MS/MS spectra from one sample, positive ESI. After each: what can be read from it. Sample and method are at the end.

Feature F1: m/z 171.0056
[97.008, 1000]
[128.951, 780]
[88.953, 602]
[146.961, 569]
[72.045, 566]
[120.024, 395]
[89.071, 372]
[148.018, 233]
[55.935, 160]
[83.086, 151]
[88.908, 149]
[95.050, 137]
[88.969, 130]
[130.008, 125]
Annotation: Best ion formula, uncertain: C8H4NaO3+. Another ion of the same compound would help confirm this. Some main peaks are unassigned, so the spectrum may be mixed. The spectrum may be mixed. RT = 433 s CE 50.

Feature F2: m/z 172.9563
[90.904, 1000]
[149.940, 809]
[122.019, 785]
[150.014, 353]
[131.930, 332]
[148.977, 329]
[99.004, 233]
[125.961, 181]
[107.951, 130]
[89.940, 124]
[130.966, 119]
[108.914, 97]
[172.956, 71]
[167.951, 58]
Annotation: Likely inorganic or metal-containing ion. This scan alone may not settle the call. The spectrum may be mixed. RT = 434 s CE 50.

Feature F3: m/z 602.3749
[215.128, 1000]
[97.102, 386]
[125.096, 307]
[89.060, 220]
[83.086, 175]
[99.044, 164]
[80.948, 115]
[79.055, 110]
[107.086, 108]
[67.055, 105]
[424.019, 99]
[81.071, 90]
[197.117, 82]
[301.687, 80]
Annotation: Ion C27H56NO13+, likely [M+NH4]+ of C27H52O13; structure open. This scan alone may not settle the call. RT = 434 s CE 50.
Chance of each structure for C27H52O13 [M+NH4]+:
0.13 O=C(O)CCCCCCCC(=O)OCCOCCOCCOCCOCCOCCOCCOCCOCCO (in silico)
0.06 O=C(CCCCCCCC(=O)OCCOCCOCCOCCOCCO)OCCOCCOCCOCCO (in silico)
0.81 something else

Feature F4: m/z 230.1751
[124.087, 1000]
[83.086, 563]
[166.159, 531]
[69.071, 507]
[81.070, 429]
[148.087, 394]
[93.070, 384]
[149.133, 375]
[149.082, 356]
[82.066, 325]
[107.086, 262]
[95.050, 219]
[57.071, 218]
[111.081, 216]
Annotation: Mass differences fit CH2O2 + H2O to 166.159. Ion formula C12H24NO3+; adduct and structure open. RT = 434 s CE 50.

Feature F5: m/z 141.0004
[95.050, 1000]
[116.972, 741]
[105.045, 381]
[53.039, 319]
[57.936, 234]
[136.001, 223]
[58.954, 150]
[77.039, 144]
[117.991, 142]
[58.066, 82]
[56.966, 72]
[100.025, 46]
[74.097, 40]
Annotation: Ion formula C6H5O2S+; adduct and structure open. Some main peaks are unassigned, so the spectrum may be mixed. RT = 434 s CE 50.

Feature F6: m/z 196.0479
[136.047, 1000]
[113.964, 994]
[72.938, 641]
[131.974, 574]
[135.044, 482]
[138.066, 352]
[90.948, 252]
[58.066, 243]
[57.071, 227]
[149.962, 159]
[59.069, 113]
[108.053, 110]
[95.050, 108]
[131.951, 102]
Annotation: Unassigned. The spectrum may be mixed. RT = 434 s CE 50.

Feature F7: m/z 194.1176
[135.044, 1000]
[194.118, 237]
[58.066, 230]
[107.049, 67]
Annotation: Mass differences fit C3H9N to 135.044. [M]+ of C11H16NO2; best candidate, uncertain: (4-carboxyphenyl)methyl-trimethylazanium, C[N+](C)(C)Cc1ccc(C(=O)O)cc1. RT = 435 s CE 50.
Chance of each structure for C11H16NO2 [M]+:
0.58 (4-carboxyphenyl)methyl-trimethylazanium, C[N+](C)(C)Cc1ccc(C(=O)O)cc1
0.06 (3-carboxyphenyl)methyl-trimethylazanium, C[N+](C)(C)Cc1cccc(C(=O)O)c1
0.36 something else

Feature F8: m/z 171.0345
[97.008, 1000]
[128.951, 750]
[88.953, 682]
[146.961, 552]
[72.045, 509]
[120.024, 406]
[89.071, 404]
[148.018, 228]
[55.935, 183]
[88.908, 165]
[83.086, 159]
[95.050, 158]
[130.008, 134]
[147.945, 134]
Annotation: No confident match or formula. The spectrum may be mixed. RT = 435 s CE 50.

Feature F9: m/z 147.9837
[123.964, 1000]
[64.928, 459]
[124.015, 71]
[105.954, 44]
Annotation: Likely inorganic or metal-containing ion. The spectrum may be mixed. RT = 436 s CE 50.

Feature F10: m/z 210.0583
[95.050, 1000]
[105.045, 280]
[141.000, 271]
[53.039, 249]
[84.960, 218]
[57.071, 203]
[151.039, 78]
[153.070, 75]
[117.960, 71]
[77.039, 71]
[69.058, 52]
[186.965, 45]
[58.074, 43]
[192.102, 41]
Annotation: Best ion formula, uncertain: C10H12NO2S+. Class: Benzene and substituted derivatives. This scan alone may not settle the call. RT = 437 s CE 50.

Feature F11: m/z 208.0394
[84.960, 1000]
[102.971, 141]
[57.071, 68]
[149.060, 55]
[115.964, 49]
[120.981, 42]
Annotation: Likely inorganic or metal-containing ion. RT = 437 s CE 50.

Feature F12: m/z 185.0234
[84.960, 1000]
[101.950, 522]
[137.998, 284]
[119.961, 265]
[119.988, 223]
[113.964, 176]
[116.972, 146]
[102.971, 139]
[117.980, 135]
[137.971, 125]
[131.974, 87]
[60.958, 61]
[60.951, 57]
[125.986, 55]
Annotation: Likely inorganic or metal-containing ion. RT = 437 s CE 50.

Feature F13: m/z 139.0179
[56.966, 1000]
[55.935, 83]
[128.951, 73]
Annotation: Likely inorganic or metal-containing ion. RT = 438 s CE 50.

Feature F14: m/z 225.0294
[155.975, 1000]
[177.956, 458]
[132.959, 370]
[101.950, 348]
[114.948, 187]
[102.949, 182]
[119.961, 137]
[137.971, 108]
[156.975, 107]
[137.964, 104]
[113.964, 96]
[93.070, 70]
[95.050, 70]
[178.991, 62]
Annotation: Likely inorganic or metal-containing ion. RT = 439 s CE 50.

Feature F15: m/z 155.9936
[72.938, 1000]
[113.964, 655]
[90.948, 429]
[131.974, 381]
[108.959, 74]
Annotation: Likely inorganic or metal-containing ion. RT = 440 s CE 50.

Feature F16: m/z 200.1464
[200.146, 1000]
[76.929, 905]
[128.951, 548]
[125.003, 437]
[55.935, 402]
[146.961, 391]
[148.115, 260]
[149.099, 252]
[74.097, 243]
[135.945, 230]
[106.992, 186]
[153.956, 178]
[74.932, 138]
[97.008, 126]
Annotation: Unassigned. The spectrum may be mixed. RT = 441 s CE 50.

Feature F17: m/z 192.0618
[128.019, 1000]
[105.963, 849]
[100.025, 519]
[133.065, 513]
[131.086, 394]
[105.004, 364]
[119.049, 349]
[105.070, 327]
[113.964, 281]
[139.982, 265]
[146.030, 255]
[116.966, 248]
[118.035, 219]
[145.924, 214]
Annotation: Unknown. RT = 442 s CE 50.

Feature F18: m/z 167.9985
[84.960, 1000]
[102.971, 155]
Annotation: Likely inorganic or metal-containing ion. The spectrum may be mixed. RT = 442 s CE 50.

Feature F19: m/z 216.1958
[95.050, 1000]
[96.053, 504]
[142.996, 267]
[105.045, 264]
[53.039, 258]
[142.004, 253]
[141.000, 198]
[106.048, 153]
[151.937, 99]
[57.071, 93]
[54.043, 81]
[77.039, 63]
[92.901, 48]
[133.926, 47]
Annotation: Best ion formula, uncertain: C12H26NO2+. This scan alone may not settle the call. Some main peaks are unassigned, so the spectrum may be mixed. The spectrum may be mixed. RT = 445 s CE 50.

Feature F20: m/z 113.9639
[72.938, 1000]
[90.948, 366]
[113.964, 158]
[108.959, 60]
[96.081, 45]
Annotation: Likely iron adduct ion: FeC2H4NO+. RT = 449 s CE 50.

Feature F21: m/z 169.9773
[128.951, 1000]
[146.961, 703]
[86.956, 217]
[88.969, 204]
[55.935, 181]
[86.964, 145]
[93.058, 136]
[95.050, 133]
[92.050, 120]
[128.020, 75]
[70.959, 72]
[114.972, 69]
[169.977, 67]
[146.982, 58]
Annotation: Likely inorganic or metal-containing ion. RT = 450 s CE 50.

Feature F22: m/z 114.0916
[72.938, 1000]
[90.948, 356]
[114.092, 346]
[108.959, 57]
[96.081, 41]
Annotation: Best ion formula, uncertain: C6H12NO+. Some main peaks are unassigned, so the spectrum may be mixed. The spectrum may be mixed. RT = 450 s CE 50.

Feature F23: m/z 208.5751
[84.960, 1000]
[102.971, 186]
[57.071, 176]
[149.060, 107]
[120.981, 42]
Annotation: Likely inorganic or metal-containing ion. The spectrum may be mixed. RT = 451 s CE 50.

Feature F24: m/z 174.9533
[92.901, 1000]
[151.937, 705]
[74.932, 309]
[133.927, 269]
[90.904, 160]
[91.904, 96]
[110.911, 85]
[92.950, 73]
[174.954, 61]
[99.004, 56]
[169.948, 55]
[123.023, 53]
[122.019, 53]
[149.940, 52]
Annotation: Likely inorganic or metal-containing ion. RT = 453 s CE 50.

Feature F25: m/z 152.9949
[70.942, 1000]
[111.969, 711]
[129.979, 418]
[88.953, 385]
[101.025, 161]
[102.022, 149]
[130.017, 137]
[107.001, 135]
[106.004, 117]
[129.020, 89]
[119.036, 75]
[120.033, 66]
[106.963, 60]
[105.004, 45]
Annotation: Likely inorganic or metal-containing ion. RT = 455 s CE 50.

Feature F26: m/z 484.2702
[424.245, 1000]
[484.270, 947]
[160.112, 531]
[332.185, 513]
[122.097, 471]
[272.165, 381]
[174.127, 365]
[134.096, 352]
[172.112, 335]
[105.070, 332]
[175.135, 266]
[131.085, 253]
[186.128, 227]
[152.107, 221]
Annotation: Best ion formula, uncertain: C28H38NO6+. This scan alone may not settle the call. RT = 456 s CE 50.

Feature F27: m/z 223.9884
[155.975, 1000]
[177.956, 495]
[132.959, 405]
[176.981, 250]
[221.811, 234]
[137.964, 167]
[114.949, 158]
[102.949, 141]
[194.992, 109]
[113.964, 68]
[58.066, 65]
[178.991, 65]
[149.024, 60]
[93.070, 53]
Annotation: Likely inorganic or metal-containing ion. RT = 457 s CE 50.

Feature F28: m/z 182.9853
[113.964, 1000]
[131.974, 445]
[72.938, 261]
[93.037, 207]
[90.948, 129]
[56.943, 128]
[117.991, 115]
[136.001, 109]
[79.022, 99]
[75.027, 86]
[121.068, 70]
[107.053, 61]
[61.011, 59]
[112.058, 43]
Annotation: Likely inorganic or metal-containing ion. This scan alone may not settle the call. RT = 457 s CE 50.

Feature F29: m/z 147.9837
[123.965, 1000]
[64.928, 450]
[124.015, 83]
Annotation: Likely inorganic or metal-containing ion. The spectrum may be mixed. RT = 457 s CE 50.

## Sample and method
MS platform: Thermo Q Exactive HF hybrid Orbitrap
Study design: Particulate metabolites were measured in surface seawater near the Hawaiian coast during a volcanic eruption. Stations differ in impact from lava-driven upwelling, with one station inside a phytoplankton bloom and another oligotrophic. The study asks how community metabolism differs between them.
Run type: pooled QC
Sample: material: Phytoplankton
Study: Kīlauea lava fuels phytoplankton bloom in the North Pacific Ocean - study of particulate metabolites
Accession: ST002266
